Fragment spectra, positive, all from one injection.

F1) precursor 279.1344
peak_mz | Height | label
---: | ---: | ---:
70.0659 | 7 | C4H8N+
84.0451 | 6 | C4H6NO+
84.0821 | 7 | 
86.0599 | 5 | C4H8NO+
86.0964 | 7 | C5H12N+
91.0553 | 15 | C7H7+
103.0555 | 5 | C8H7+
110.0714 | 8 | 
114.0548 | 6 | C5H8NO2+
116.0707 | 31 | C5H10NO2+
119.0495 | 24 | C8H7O+
120.0510 | 7 | 
120.0806 | 35 | C8H10N+
121.0854 | 7 | 
122.0711 | 8 | 
123.0798 | 33 | 
129.1024 | 5 | C6H13N2O+
132.0650 | 9 | C5H10NO3+
136.0759 | 100 | C8H10NO+
137.0791 | 8 | 
147.0430 | 4 | 
156.0813 | 5 | C11H10N+
167.0774 | 5 | 
175.1216 | 4 | 
185.1059 | 5 | 
225.0963 | 4 | 
231.1118 | 8 | 
277.1140 | 6 | 
Call: Tentatively tyrosyl-proline, NC(Cc1ccc(O)cc1)C(=O)N1CCCC1C(=O)O or a related isomer (C14H18N2O4, [M+H]+). Class: Carboxylic acids and derivatives. Confidence 0.63. Observed at 3.1 min.
Candidates for C14H18N2O4 [M+H]+, with the chance of each: tyrosyl-proline, NC(Cc1ccc(O)cc1)C(=O)N1CCCC1C(=O)O: 0.63 | NC(Cc1ccccc1)C(=O)N1CC(O)CC1C(=O)O: 0.04 | none of these: 0.33

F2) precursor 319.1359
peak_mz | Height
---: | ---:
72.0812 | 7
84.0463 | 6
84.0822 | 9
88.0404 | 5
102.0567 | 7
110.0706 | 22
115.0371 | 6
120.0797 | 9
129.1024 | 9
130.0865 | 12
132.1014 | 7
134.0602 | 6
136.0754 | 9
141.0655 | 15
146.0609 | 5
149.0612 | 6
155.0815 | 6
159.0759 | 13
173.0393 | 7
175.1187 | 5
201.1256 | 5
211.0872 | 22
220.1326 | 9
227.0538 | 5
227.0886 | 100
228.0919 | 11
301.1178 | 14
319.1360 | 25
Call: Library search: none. No confident formula. Fragments with one fitting formula: 141.0655 C6H9N2O2+, 88.0404 C3H6NO2+, 72.0812 C4H10N+. Observed at 3.1 min.

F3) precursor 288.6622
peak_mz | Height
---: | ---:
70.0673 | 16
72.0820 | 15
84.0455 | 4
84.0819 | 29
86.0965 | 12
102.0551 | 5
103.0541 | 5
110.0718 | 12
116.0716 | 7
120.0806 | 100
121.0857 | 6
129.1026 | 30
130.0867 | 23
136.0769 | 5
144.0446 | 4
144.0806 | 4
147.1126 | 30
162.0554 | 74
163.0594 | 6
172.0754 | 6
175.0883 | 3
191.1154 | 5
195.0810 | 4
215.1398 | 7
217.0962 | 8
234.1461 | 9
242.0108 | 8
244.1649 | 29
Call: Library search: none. No confident formula. Fragments with one fitting formula: 86.0965 C5H12N+. Observed at 3.1 min.

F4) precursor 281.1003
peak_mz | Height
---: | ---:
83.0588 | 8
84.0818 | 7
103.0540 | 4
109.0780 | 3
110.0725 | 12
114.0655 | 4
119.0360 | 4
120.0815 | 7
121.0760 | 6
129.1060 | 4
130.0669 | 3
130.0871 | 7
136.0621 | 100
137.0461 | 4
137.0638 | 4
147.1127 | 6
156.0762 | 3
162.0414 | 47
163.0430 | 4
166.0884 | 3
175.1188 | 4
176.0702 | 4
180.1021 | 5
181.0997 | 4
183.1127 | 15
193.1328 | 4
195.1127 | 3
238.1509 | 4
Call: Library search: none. Candidate ion formulas, none certain: C10H13N6O4+ 0.08. Fragments with one fitting formula: 147.1127 C6H15N2O2+, 136.0621 C5H6N5+, 130.0871 C6H12NO2+, 121.0760 C7H9N2+, 120.0815 C8H10N+, 84.0818 C5H10N+. Commonly read as 136.0621 (protonated adenine), though other structures fit. Observed at 3.2 min.

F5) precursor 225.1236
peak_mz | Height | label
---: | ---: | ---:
80.0499 | 4 | C5H6N+
84.0808 | 6 | C5H10N+
98.9766 | 3 | 
106.0654 | 4 | C7H8N+
107.0501 | 13 | C7H7O+
120.0807 | 7 | C8H10N+
125.0682 | 4 | 
126.0557 | 7 | C6H8NO2+ loss of C5H9NO
130.0657 | 3 | 
134.0959 | 100 | C9H12N+ loss of C2H5NO3
135.0975 | 14 | 
149.1080 | 4 | 
151.0364 | 6 | 
159.0943 | 4 | 
161.1080 | 25 | C10H13N2+ loss of CH2O2 + H2O
162.0907 | 3 | 
174.9861 | 5 | 
177.0658 | 4 | C9H9N2O2+ loss of C2H8O
184.9694 | 5 | 
205.1321 | 6 | 
207.1087 | 4 | 
225.1218 | 4 | C11H17N2O3+ precursor
Call: Tentative composition C11H17N2O3+. This spectrum alone may not be enough to confirm it. Confidence 0.70. Observed at 3.2 min.
Candidates for C11H16N2O3 [M+H]+, with the chance of each: 2-amino-6-(2-formylpyrrol-1-yl)hexanoic acid, NC(CCCCn1cccc1C=O)C(=O)O: 0.33 | none of these: 0.67

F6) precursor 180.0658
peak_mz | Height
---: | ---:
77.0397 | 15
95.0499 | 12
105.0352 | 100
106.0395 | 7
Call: The ion is C9H10NO3+. This scan alone may not settle the call. Much of the strong signal is not assigned to this ion. Observed at 3.2 min.

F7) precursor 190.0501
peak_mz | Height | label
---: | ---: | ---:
89.0395 | 6 | C7H5+
91.0556 | 2 | 
105.0333 | 2 | 
116.0494 | 26 | C8H6N+ loss of C2H2O3
117.0559 | 3 | 
118.0669 | 2 | 
119.0523 | 1 | 
129.0469 | 2 | 
130.0643 | 3 | 
134.0660 | 2 | 
144.0444 | 73 | C9H6NO+ loss of CH2O2
145.0513 | 9 | 
146.0592 | 13 | 
160.0751 | 4 | 
161.0797 | 2 | 
162.0554 | 100 | C9H8NO2+ loss of CO
163.0590 | 9 | 
190.0500 | 4 | C10H8NO3+ precursor
Call: Likely Kynurenic acid, O=C(O)c1cc(=O)c2ccccc2[nH]1 (C10H7NO3, [M+H]+). Class: Quinolines and derivatives. Confidence 0.77. Observed at 3.2 min.
Candidates for C10H7NO3 [M+H]+, with the chance of each: Kynurenic acid, O=C(O)c1cc(=O)c2ccccc2[nH]1: 0.77 | 8-hydroxy-2-quinolinecarboxylic acid, O=C(O)c1ccc2cccc(O)c2n1: 0.05 | none of these: 0.18

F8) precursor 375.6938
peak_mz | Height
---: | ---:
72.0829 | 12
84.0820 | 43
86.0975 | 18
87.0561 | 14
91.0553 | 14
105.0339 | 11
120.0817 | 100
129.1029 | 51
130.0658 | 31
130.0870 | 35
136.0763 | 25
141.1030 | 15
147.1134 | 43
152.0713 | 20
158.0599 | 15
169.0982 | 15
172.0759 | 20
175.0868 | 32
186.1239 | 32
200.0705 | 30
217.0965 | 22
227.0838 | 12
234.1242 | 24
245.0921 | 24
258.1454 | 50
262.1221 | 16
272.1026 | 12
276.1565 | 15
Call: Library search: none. No confident formula. Fragments with one fitting formula: 152.0713 C8H10NO2+, 147.1134 C6H15N2O2+, 141.1030 C7H13N2O+, 136.0763 C8H10NO+, 130.0870 C6H12NO2+, 130.0658 C9H8N+, 129.1029 C6H13N2O+, 120.0817 C8H10N+, 91.0553 C7H7+, 87.0561 C3H7N2O+, 86.0975 C5H12N+. Commonly read as 136.0763 (tyrosine immonium), 130.0658 (indole methylene), 120.0817 (phenylalanine immonium), though other structures fit. Observed at 3.3 min.

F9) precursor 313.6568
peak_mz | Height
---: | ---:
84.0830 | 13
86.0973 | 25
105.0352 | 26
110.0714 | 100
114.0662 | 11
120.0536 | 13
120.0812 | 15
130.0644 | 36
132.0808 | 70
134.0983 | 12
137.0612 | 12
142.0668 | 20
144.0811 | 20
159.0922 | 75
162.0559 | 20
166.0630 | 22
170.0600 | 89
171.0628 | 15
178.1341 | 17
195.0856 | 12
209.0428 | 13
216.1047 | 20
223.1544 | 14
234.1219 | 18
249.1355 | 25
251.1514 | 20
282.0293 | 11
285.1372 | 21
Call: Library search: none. No confident formula. Fragments with one fitting formula: 110.0714 C5H8N3+, 86.0973 C5H12N+. Commonly read as 110.0714 (histidine immonium), 86.0973 (leucine or isoleucine immonium), though other structures fit. Observed at 3.3 min.

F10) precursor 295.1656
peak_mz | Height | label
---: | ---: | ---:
83.0501 | 2 | 
84.0458 | 3 | 
84.0821 | 5 | 
86.0975 | 3 | C5H12N+
91.0542 | 3 | C7H7+
95.0616 | 4 | C5H7N2+
101.0590 | 5 | C5H9O2+
110.0708 | 5 | 
116.0724 | 3 | 
120.0810 | 7 | C8H10N+
129.1010 | 3 | 
130.0905 | 2 | 
132.0810 | 3 | 
133.0760 | 15 | C8H9N2+
136.0628 | 12 | C7H8N2O+•
149.0740 | 2 | 
161.1124 | 2 | 
162.0435 | 4 | 
177.1016 | 5 | 
195.1131 | 78 | C10H15N2O2+
196.1165 | 7 | 
197.1257 | 2 | 
206.0403 | 2 | 
208.0352 | 2 | 
231.1116 | 4 | 
234.0359 | 2 | 
264.0200 | 2 | 
295.1660 | 100 | C15H23N2O4+ precursor
Call: Tentative composition C15H23N2O4+. Confidence 0.61. Observed at 3.3 min.

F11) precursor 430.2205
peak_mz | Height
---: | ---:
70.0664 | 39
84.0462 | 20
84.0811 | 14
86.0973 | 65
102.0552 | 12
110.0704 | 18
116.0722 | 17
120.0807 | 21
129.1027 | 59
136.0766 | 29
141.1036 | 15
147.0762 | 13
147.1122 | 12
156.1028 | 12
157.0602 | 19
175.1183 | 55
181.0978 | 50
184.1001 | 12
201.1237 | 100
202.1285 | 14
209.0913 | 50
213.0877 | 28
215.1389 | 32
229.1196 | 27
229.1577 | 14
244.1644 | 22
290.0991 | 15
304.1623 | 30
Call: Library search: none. No confident formula. Fragments with one fitting formula: 156.1028 C8H14NO2+, 147.0762 C5H11N2O3+, 136.0766 C8H10NO+, 129.1027 C6H13N2O+, 120.0807 C8H10N+, 102.0552 C4H8NO2+, 86.0973 C5H12N+, 84.0811 C5H10N+. Commonly read as 136.0766 (tyrosine immonium), 120.0807 (phenylalanine immonium), 86.0973 (leucine or isoleucine immonium), though other structures fit. Observed at 3.4 min.

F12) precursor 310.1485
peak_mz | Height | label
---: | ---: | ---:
72.0825 | 6 | 
84.0450 | 8 | C4H6NO+
84.0817 | 21 | C5H10N+
85.0288 | 11 | C4H5O2+
86.0983 | 14 | 
100.0221 | 30 | C4H6NS+
105.0004 | 5 | C3H5O2S+
110.0715 | 15 | 
120.0817 | 19 | C8H10N+
121.0653 | 18 | C8H9O+
129.1022 | 11 | 
130.0860 | 8 | C6H12NO2+
136.0757 | 6 | C8H10NO+
146.0273 | 100 | C5H8NO2S+
146.0626 | 8 | 
149.0708 | 8 | 
158.0991 | 5 | 
162.0582 | 10 | C6H12NO2S+
175.1184 | 6 | 
177.1017 | 5 | 
178.0820 | 5 | 
185.0882 | 6 | 
201.1249 | 7 | 
211.1090 | 9 | 
212.1077 | 8 | C14H14NO+ loss of C2H10O2S
230.1174 | 7 | C14H16NO2+ loss of C2H8OS
308.1507 | 6 | 
310.1466 | 66 | C16H24NO3S+ precursor
Call: Tentative composition C16H24NO3S+. This scan alone may not settle the call. Confidence 0.71. Observed at 3.4 min.
Candidates for C16H23NO3S [M+H]+, with the chance of each: CCC(C)(C)c1ccc(OCC2NC(C(=O)O)CS2)cc1: 0.21 | Cc1ccc(C(C)(C)C)c(OCC2NC(C(=O)O)CS2)c1: 0.04 | none of these: 0.75

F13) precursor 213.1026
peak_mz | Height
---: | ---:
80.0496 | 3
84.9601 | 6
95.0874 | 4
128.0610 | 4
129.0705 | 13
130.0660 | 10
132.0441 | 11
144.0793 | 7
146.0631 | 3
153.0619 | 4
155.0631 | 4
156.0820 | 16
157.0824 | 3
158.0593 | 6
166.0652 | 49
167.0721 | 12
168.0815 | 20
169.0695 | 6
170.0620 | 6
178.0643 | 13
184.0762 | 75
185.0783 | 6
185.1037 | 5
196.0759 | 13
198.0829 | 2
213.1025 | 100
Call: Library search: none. Candidate ion formulas, none certain: C13H13N2O+ 0.98. Top candidate: [M+H]+ of C13H12N2O. If C13H13N2O+: fragment formulas: 196.0759 C13H10NO+, 184.0762 C12H10NO+, 168.0815 C12H10N+, 166.0652 C12H8N+, 156.0820 C11H10N+, 132.0441 C8H6NO+, 130.0660 C9H8N+, 129.0705 C10H9+. Neutral losses: NH3 to 196.0759, CH3NO to 168.0815. Observed at 3.4 min.

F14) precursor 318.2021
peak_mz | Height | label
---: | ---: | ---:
72.0831 | 16 | 
84.0825 | 15 | 
85.0300 | 10 | 
86.0976 | 34 | C5H12N+
102.0911 | 17 | C5H12NO+
107.0493 | 6 | C7H7O+
110.0690 | 9 | 
114.0909 | 16 | C6H12NO+
115.0411 | 5 | 
116.0712 | 10 | C5H10NO2+
119.0627 | 5 | 
120.0812 | 20 | C8H10N+
123.1143 | 5 | 
128.1051 | 5 | 
130.0650 | 7 | C9H8N+
130.0878 | 6 | 
132.1053 | 6 | 
136.0759 | 6 | C8H10NO+
139.0753 | 15 | C8H11O2+
143.1202 | 5 | 
147.1115 | 7 | 
157.0868 | 8 | C8H13O3+
159.1134 | 100 | C7H15N2O2+
173.1299 | 33 | C8H17N2O2+
187.0841 | 5 | 
195.0907 | 5 | 
219.1134 | 18 | C12H15N2O2+ loss of C2H13NO3
231.1682 | 6 | 
Call: Tentative composition C14H28N3O5+. This ion alone may not settle the call. Confidence 0.77. Observed at 3.4 min.

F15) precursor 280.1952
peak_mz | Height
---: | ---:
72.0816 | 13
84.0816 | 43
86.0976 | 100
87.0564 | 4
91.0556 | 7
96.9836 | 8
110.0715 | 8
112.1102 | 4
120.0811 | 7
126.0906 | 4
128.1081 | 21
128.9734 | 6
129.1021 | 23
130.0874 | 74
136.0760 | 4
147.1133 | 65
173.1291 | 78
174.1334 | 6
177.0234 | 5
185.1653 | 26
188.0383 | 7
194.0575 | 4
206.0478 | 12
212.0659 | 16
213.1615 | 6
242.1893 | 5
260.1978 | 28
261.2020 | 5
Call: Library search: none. No confident formula. Fragments with one fitting formula: 72.0816 C4H10N+. Observed at 3.4 min.

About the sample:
Source: Mus musculus
MS platform: maXis
Study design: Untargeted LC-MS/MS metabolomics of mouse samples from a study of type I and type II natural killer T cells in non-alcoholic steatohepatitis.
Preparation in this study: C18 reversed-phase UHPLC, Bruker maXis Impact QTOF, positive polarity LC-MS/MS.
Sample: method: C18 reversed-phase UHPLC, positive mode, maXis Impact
Dataset: SEED - Role of type I and type II natural killer T (NKT) cells in NASH (Non-alcoholic steatohepatitis)
Keywords: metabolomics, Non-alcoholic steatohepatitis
